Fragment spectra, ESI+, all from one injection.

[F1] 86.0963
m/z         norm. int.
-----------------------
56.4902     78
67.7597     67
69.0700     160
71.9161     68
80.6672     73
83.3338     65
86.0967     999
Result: The ion is C5H12N+. A better scan would help confirm this.

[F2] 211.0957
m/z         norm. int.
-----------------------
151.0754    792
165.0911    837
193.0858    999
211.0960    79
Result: [M+H]+ of C11H14O4; a weak lead is 3-(3,5-dimethoxyphenyl)propanoic acid, COc1cc(CCC(=O)O)cc(OC)c1 or something close to it. (p = 0.51).
Fragment ions: 211.0960 C11H15O4+ precursor | 193.0858 C11H13O3+ | 165.0911 C10H13O2+ | 151.0754 C9H11O2+
Possible structures for C11H14O4 [M+H]+ (probability): 3-(3,5-dimethoxyphenyl)propanoic acid, COc1cc(CCC(=O)O)cc(OC)c1: 0.38 | none of these: 0.62

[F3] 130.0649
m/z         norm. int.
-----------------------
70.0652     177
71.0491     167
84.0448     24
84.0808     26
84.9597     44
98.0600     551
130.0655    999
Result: The ion is C9H8N+. May be an in-source fragment.

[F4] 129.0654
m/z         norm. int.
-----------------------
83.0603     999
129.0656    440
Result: Ion C5H9N2O2+, likely [M+H]+ of C5H8N2O2; structure open. Likely class: Carboxylic acids and derivatives. A better scan would help confirm this. (p = 0.82).
Fragment ions: 129.0656 C5H9N2O2+ precursor | 83.0603 C4H7N2+
Possible structures for C5H8N2O2 [M+H]+ (probability): 1,4,5,6-tetrahydropyridazine-6-carboxylic acid, O=C(O)C1CCC=NN1: 0.08 | 3-methyl-4,5-dihydro-1H-pyrazole-5-carboxylic acid, CC1=NNC(C(=O)O)C1: 0.07 | 1,2,5,6-tetrahydropyrimidine-6-carboxylic acid, O=C(O)C1CC=NCN1: 0.07 | 2-Amino-4-cyanobutanoic acid, N#CCCC(N)C(=O)O: 0.06 | none of these: 0.72

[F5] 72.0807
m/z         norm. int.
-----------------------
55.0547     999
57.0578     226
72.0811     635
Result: The ion is C4H10N+. (p = 1.00).
Fragment ions: 72.0811 C4H10N+ precursor | 55.0547 C4H7+

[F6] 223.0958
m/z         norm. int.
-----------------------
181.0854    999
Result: The ion is C12H15O4+. Likely class: Fatty Acyls. (p = 1.00).
Fragment ions: 181.0854 C10H13O3+
Possible structures for C12H16O5 [M+H-H2O]+ (probability): CMPF, CCCc1oc(CCC(=O)O)c(C(=O)O)c1C: 0.30 | none of these: 0.70

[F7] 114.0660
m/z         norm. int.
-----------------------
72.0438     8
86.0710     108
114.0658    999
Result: Tentatively Creatinine, CN1CC(=O)NC1=N (C4H7N3O, [M+H]+). (p = 0.68).
Fragment ions: 114.0658 C4H8N3O+ precursor | 86.0710 C3H8N3+ | 72.0438 C3H6NO+
Possible structures for C4H7N3O [M+H]+ (probability): Creatinine, CN1CC(=O)NC1=N: 0.68 | none of these: 0.32

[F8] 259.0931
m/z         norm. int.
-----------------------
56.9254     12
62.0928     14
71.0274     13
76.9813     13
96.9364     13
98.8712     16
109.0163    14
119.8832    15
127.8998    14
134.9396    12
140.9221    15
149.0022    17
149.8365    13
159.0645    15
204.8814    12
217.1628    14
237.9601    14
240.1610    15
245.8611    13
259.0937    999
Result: Best ion formula, uncertain: C13H16NaO4+. This ion alone may not settle the call.

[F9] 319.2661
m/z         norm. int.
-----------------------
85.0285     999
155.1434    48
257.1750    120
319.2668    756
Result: Small ions: 85.0285 C4H5O2+. Tentative formulas, best first: C18H39O2S+, score 0.16. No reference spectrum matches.

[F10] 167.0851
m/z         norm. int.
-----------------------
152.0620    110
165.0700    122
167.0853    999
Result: The ion is C13H11+.

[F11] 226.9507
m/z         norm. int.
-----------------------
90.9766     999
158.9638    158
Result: Likely salt cluster ion: C3HO4F3Na3+. (p = 0.97).

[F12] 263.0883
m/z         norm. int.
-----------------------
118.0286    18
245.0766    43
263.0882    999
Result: Reads as inorganic or metal-containing ion. A better scan would help confirm this. (p = 0.78).

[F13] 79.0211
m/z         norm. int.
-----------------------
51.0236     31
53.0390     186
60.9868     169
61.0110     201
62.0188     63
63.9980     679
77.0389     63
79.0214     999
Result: Likely Dimethyl sulfoxide, C[S+](C)[O-] (C2H6OS, [M+H]+). (p = 0.74).
Fragment ions: 79.0214 C2H7OS+ precursor | 61.0110 C2H5S+
Possible structures for C2H6OS [M+H]+ (probability): Dimethyl sulfoxide, C[S+](C)[O-]: 0.74 | none of these: 0.26

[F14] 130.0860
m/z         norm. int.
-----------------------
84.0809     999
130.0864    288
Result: Tentatively Pipecolic acid, O=C(O)C1CCCCN1 (C6H11NO2, [M+H]+). A better scan would help confirm this. (p = 0.65).
Fragment ions: 130.0864 C6H12NO2+ precursor | 84.0809 C5H10N+
Possible structures for C6H11NO2 [M+H]+ (probability): Pipecolic acid, O=C(O)C1CCCCN1: 0.65 | none of these: 0.35

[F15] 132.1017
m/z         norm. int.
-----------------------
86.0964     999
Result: Ion C6H14NO2+, likely [M+H]+ of C6H13NO2; structure open. A better scan would help confirm this. (p = 0.86).
Fragment ions: 86.0964 C5H12N+
Possible structures for C6H13NO2 [M+H]+ (probability): Leucine, CC(C)CC(N)C(=O)O: 0.20 | Norleucine, CCCCC(N)C(=O)O: 0.10 | none of these: 0.70

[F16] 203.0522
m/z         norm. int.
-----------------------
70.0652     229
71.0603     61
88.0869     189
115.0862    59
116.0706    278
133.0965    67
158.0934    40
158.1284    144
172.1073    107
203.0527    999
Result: Small ions: 71.0603 C3H7N2+. Formula: undetermined. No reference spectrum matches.

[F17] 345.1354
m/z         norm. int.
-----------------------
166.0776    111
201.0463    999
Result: Likely De(carboxymethoxy) cetirizine acetic acid, O=C(O)CN1CCN(C(c2ccccc2)c2ccc(Cl)cc2)CC1 (C19H21ClN2O2, [M+H]+). (p = 0.73).
Fragment ions: 201.0463 C13H10Cl+ | 166.0776 C13H10+•
Possible structures for C19H21ClN2O2 [M+H]+ (probability): De(carboxymethoxy) cetirizine acetic acid, O=C(O)CN1CCN(C(c2ccccc2)c2ccc(Cl)cc2)CC1: 0.73 | none of these: 0.27

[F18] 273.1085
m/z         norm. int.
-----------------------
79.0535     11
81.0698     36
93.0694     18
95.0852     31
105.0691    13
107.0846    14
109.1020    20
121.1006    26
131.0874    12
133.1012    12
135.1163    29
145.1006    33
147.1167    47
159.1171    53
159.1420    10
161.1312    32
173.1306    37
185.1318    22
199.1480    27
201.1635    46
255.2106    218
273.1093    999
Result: Best ion formula, uncertain: C14H18NaO4+.

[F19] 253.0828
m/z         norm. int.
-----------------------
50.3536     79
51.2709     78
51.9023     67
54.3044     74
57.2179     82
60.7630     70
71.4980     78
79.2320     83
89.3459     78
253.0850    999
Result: The ion is C14H14NaO3+. This ion alone may not settle the call.

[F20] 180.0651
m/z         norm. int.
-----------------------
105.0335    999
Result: The ion is C9H10NO3+. A better scan would help confirm this. (p = 0.98).
Fragment ions: 105.0335 C7H5O+

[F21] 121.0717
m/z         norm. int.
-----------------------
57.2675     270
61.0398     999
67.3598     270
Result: The ion is C2H9N4O2+. A better scan would help confirm this. (p = 0.97).

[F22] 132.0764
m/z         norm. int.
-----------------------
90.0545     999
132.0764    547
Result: Likely Creatine, CN(CC(=O)O)C(=N)N (C4H9N3O2, [M+H]+). (p = 0.85).
Fragment ions: 132.0764 C4H10N3O2+ precursor | 90.0545 C3H8NO2+
Possible structures for C4H9N3O2 [M+H]+ (probability): Creatine, CN(CC(=O)O)C(=N)N: 0.85 | none of these: 0.15
